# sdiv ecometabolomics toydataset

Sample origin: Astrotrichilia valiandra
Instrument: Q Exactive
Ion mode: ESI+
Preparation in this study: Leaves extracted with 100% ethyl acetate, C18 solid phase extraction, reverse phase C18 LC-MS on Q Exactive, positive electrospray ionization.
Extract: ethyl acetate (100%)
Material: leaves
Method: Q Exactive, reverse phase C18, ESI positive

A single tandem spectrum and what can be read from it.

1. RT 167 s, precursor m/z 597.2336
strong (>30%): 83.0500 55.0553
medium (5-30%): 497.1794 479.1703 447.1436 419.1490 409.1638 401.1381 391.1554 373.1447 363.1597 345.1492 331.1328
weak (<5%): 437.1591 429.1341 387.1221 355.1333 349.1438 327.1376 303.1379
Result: Ion C32H37O11+, likely [M+H]+ of C32H36O11; structure open.
Peak formulas, by exact mass: 479.1703 C27H27O8+; 447.1436 C26H23O7+; 419.1490 C25H23O6+; 401.1381 C25H21O5+; 391.1554 C24H23O5+; 373.1447 C24H21O4+; 363.1597 C23H23O4+; 345.1492 C23H21O3+; 331.1328 C22H19O3+; 83.0500 C5H7O+; 55.0553 C4H7+
